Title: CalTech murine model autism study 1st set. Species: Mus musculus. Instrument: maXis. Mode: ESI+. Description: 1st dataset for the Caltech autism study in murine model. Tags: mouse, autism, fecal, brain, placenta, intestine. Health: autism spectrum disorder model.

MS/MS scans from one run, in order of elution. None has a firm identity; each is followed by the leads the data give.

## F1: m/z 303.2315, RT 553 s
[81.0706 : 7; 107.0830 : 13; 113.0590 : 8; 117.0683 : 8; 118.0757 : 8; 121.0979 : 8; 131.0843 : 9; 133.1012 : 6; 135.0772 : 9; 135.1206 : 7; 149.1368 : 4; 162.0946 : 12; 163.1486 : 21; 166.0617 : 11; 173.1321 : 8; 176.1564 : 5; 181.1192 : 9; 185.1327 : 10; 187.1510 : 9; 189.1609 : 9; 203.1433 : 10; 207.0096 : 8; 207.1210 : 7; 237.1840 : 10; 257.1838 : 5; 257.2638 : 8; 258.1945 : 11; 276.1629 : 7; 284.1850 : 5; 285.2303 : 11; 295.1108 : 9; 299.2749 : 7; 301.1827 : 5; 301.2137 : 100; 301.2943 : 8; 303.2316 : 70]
Ion formula C20H31O2+; adduct and structure open.

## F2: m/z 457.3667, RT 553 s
[119.0848 : 14 = C9H11+; 121.0999 : 22 = C9H13+; 133.1010 : 11 = C10H13+; 149.1304 : 10; 151.0854 : 6; 153.0884 : 6; 163.1490 : 15; 175.1462 : 5; 176.1499 : 6; 187.1463 : 5; 189.1624 : 30 = C14H21+; 190.1681 : 8; 191.1790 : 100 = C14H23+; 192.1796 : 13; 193.1241 : 7; 203.1789 : 77 = C15H23+; 204.1857 : 7; 205.1952 : 8; 217.1927 : 10; 219.2086 : 6; 221.1885 : 10 = C15H25O+; 231.1959 : 5; 235.1690 : 14 = C15H23O2+; 249.1859 : 36; 250.1839 : 7; 335.1813 : 7; 393.3542 : 19; 409.3403 : 5; 411.3626 : 5; 439.3545 : 86 = C30H47O2+; 440.3593 : 23; 454.3901 : 10; 455.2828 : 7; 455.3298 : 7; 455.3876 : 7; 457.3713 : 23]
[M+H]+ of C30H48O3; a weak lead is Oleanolic acid, CC1(C)CCC2(C(=O)O)CCC3(C)C(=CCC4C5(C)CCC(O)C(C)(C)C5CCC43C)C2C1 or something close to it. Class: Prenol lipids. Confidence 0.64.
Chance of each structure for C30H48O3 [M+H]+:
  Oleanolic acid, CC1(C)CCC2(C(=O)O)CCC3(C)C(=CCC4C5(C)CCC(O)C(C)(C)C5CCC43C)C2C1: 0.20
  Ursolic acid, CC1CCC2(C(=O)O)CCC3(C)C(=CCC4C5(C)CCC(O)C(C)(C)C5CCC43C)C2C1C: 0.12
  Katonic acid, CC1(C(=O)O)CCC2(C)CCC3(C)C(=CCC4C5(C)CCC(O)C(C)(C)C5CCC43C)C2C1: 0.07
  Ursolic acid (Malol), CC1CC(C(=O)O)C2CCC3(C)C(=CCC4C5(C)CCC(O)C(C)(C)C5CCC43C)C2C1C: 0.05
  Oleanolic Acid (Caryophyllin), CC1(C)CC(C(=O)O)C2CCC3(C)C(=CCC4C5(C)CCC(O)C(C)(C)C5CCC43C)C2C1: 0.05
  not listed: 0.51

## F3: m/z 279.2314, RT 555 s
[79.0541 : 3 = C6H7+; 81.0690 : 19 = C6H9+; 95.0851 : 15 = C7H11+; 109.1004 : 21 = C8H13+; 119.0814 : 1; 121.0669 : 2; 121.0989 : 2; 123.0803 : 1 = C8H11O+; 123.1162 : 20 = C9H15+; 124.1212 : 2; 125.1338 : 2; 135.0873 : 1; 135.1161 : 2 = C10H15+; 137.1326 : 10 = C10H17+; 138.1340 : 2; 147.1078 : 2; 148.1230 : 2 = C11H16+•; 151.1125 : 2; 151.1472 : 2 = C11H19+; 161.1314 : 3 = C12H17+; 163.1483 : 2 = C12H19+; 165.1272 : 3 = C11H17O+; 165.1611 : 3; 167.1047 : 3; 181.1231 : 3; 195.1399 : 3; 197.1506 : 2; 205.1579 : 2 = C14H21O+; 209.1457 : 2; 223.1698 : 5; 234.1166 : 1; 237.1843 : 5 = C15H25O2+; 243.2058 : 2; 260.9538 : 2; 261.2208 : 4 = C18H29O+; 279.2308 : 100 = C18H31O2+ (precursor)]
Probably FA 18:3, C18H30O2, as [M+H]+. Confidence 0.77.

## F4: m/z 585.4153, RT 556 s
[119.0844 : 8 = C9H11+; 121.1017 : 14; 123.1185 : 8; 133.1015 : 16 = C10H13+; 135.1142 : 9; 145.0488 : 57 = C6H9O4+; 145.0994 : 8; 147.1184 : 14; 149.1347 : 10; 161.1347 : 17; 175.1471 : 15 = C13H19+; 177.1648 : 14; 187.1469 : 15 = C14H19+; 189.1621 : 17 = C14H21+; 191.1807 : 12; 201.1649 : 8; 203.1777 : 22 = C15H23+; 205.1581 : 14 = C14H21O+; 205.1971 : 14; 207.1723 : 10; 217.1950 : 36 = C16H25+; 223.1693 : 16 = C14H23O2+; 227.1798 : 9; 229.1960 : 11; 231.1667 : 8; 231.2128 : 9; 245.1869 : 9; 257.2262 : 10 = C19H29+; 285.2597 : 9; 405.3539 : 22; 423.3612 : 95 = C30H47O+; 424.3660 : 24; 425.3715 : 9; 441.3731 : 100; 442.3769 : 24; 585.4161 : 17 = C36H57O6+ (precursor)]
Best ion formula, uncertain: C36H57O6+. Confidence 0.86.

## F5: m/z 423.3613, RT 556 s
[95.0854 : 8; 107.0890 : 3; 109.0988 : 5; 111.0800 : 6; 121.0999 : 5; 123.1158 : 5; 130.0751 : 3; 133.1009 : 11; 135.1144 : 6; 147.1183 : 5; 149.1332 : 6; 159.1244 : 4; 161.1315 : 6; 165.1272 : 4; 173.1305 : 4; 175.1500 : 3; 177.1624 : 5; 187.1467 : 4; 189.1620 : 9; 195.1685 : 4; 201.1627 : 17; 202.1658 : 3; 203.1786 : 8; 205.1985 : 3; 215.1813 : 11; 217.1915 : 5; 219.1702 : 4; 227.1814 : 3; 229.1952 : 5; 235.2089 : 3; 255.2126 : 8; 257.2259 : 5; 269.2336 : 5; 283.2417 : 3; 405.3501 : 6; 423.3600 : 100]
Ion formula C30H47O+; adduct and structure open.

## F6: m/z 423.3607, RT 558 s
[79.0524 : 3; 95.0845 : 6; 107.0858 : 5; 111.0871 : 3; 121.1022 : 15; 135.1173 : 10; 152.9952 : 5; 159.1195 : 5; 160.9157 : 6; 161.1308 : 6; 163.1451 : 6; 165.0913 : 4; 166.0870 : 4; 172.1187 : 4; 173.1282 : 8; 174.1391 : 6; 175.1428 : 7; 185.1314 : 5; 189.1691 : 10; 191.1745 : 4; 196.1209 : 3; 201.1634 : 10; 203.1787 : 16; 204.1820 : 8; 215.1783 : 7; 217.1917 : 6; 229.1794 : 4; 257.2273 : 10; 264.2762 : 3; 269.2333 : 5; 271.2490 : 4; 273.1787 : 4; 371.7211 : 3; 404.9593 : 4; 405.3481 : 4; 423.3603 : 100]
By mass alone: 173.1282 C8H17N2O2+, 172.1187 C6H14N5O+, 95.0845 C7H11+. No formula scored well. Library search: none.

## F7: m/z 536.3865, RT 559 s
[125.0563 : 3; 137.0648 : 3; 142.0254 : 100 = C2H9NO4P+; 143.0248 : 4; 147.1152 : 11; 148.0632 : 9; 150.0551 : 3; 155.0103 : 5; 163.0746 : 4; 166.0968 : 3; 173.1356 : 4; 181.1268 : 3; 201.1625 : 4; 202.1264 : 4; 205.1913 : 3; 209.9996 : 3; 215.1799 : 4; 275.2473 : 4; 283.1779 : 4; 295.2724 : 3; 297.2559 : 11 = C22H33+; 298.2610 : 4; 299.2604 : 5; 367.3184 : 20; 368.3262 : 7; 369.2262 : 4; 387.3231 : 5; 393.3560 : 3; 395.3720 : 30; 396.3598 : 5 = C28H46N+; 407.1790 : 4; 521.0205 : 4; 521.3141 : 6; 533.3563 : 4; 534.3529 : 4; 536.3926 : 4]
Best ion formula, uncertain: C31H55NO4P+. This scan alone may not settle the call. Confidence 0.80.

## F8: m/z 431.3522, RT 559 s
[85.1008 : 3; 91.0571 : 2; 123.0789 : 7; 147.1161 : 2; 151.0743 : 100 = C9H11O2+; 152.0758 : 12; 153.0719 : 2; 155.1337 : 2; 165.0797 : 2; 168.0080 : 2; 179.1390 : 2; 191.1300 : 4; 205.1248 : 2; 215.1398 : 2; 225.1691 : 2; 231.1656 : 3; 247.0723 : 2; 251.0512 : 2; 275.2791 : 3; 284.2025 : 2; 299.1428 : 2; 332.1389 : 2; 335.1985 : 3; 350.8127 : 2; 360.1815 : 3; 411.3704 : 2; 412.3230 : 2; 413.2825 : 2; 413.3366 : 4; 413.3732 : 2; 415.2190 : 6; 419.2643 : 3; 423.3441 : 2; 429.2914 : 2; 429.3195 : 2; 431.3531 : 13 = C28H47O3+ (precursor)]
Best ion formula, uncertain: C28H47O3+. This scan alone may not settle the call. Confidence 0.77.

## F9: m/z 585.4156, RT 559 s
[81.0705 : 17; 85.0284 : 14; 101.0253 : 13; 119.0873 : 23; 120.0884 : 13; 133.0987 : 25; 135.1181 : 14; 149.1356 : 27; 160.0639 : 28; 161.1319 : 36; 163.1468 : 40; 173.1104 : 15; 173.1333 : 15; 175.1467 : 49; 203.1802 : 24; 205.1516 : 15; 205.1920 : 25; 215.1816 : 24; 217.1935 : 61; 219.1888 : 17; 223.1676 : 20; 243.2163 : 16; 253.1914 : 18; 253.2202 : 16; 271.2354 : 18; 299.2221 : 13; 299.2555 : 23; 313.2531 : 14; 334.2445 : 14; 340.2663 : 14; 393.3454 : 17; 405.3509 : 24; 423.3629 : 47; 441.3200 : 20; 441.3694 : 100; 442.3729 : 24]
Best ion formula, uncertain: C36H57O6+. This scan alone may not settle the call.

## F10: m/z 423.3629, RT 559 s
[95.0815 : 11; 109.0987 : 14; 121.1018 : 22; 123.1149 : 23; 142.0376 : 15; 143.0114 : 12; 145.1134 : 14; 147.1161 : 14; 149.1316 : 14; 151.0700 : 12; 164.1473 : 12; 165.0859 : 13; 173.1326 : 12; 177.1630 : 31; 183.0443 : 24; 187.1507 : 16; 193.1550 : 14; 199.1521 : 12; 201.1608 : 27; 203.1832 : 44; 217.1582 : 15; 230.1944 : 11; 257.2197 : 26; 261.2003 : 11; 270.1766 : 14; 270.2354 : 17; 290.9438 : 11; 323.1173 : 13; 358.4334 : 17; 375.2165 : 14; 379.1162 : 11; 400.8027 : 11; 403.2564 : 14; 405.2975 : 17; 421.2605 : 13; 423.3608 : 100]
Best ion formula, uncertain: C30H47O+. This scan alone may not settle the call. Some main peaks are unassigned, so the spectrum may be mixed.

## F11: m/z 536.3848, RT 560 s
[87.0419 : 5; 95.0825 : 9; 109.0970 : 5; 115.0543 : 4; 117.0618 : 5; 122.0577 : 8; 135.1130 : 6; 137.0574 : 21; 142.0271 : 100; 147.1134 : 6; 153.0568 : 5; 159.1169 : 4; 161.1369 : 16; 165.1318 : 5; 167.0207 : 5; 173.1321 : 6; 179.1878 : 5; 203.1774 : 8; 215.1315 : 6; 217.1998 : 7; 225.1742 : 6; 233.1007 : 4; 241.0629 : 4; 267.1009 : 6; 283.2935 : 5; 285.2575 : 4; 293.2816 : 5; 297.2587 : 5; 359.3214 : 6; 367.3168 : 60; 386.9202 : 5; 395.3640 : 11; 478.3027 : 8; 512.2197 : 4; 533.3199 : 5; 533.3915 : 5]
Best ion formula, uncertain: C31H55NO4P+. This scan alone may not settle the call.

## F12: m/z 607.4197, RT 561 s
[83.0831 : 3; 85.0253 : 2; 113.0226 : 2; 123.0455 : 2; 127.1105 : 2; 137.0971 : 2; 141.0160 : 2; 149.0996 : 2; 161.1302 : 4; 165.0906 : 100 = C10H13O2+; 166.0953 : 14; 177.1232 : 2; 178.1216 : 2; 191.1099 : 2; 217.1620 : 2; 254.1923 : 2; 279.2357 : 2; 280.2302 : 3; 295.2437 : 2; 334.2417 : 2; 365.3236 : 3; 389.3030 : 4 = C25H41O3+; 397.3203 : 2; 411.3673 : 2; 423.3674 : 3; 430.1696 : 2; 431.3896 : 35; 432.3967 : 7; 433.4093 : 2; 437.3037 : 2; 474.2064 : 2; 547.2377 : 6; 548.2253 : 4; 587.4905 : 2; 604.3636 : 2; 604.4075 : 3]
Ion formula C35H59O8+; adduct and structure open. This scan alone may not settle the call. Confidence 0.94.

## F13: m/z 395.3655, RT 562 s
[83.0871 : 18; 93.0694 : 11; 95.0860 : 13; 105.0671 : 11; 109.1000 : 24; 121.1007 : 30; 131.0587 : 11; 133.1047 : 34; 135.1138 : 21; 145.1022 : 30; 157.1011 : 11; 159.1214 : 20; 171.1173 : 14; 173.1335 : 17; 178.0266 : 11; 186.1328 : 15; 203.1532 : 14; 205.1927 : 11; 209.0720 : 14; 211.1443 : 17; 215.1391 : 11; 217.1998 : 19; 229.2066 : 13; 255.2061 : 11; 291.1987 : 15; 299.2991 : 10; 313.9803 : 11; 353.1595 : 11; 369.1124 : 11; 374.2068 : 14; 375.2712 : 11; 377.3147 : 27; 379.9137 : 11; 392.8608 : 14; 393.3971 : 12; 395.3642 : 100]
Best ion formula, uncertain: C29H47+. This scan alone may not settle the call. Some main peaks are unassigned, so the spectrum may be mixed.

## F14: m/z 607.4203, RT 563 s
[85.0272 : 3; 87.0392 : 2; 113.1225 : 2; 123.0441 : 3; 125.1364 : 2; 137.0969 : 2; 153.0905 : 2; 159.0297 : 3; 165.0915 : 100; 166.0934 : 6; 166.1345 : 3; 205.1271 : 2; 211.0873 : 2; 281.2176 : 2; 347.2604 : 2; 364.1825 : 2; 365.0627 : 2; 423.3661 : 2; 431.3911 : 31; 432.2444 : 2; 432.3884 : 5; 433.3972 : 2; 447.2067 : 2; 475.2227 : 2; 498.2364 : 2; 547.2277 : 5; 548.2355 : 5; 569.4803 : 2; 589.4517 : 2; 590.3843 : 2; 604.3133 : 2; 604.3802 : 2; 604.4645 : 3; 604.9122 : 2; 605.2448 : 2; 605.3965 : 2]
Ion formula C35H59O8+; adduct and structure open. This scan alone may not settle the call.

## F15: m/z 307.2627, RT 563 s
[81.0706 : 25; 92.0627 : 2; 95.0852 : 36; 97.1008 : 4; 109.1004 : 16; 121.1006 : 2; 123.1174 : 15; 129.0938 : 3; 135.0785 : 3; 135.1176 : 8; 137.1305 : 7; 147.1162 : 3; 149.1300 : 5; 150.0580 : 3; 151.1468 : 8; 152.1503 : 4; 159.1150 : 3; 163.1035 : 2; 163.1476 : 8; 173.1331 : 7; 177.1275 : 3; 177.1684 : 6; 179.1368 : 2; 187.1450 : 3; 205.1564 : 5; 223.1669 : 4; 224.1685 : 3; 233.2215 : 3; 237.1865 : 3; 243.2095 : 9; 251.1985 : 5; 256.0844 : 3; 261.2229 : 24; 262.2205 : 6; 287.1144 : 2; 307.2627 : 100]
Ion formula C20H35O2+; adduct and structure open. This scan alone may not settle the call.

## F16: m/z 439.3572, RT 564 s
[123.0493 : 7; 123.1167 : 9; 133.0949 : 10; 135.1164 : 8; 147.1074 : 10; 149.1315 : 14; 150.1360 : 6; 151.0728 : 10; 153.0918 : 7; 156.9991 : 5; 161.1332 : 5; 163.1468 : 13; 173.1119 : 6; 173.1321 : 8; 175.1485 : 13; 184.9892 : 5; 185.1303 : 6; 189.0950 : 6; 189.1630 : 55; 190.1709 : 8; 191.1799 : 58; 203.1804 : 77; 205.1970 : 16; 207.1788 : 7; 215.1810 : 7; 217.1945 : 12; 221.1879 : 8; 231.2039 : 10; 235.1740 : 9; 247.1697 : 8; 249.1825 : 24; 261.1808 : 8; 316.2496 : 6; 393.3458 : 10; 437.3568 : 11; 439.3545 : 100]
Ion formula C30H47O2+; adduct and structure open. This scan alone may not settle the call.
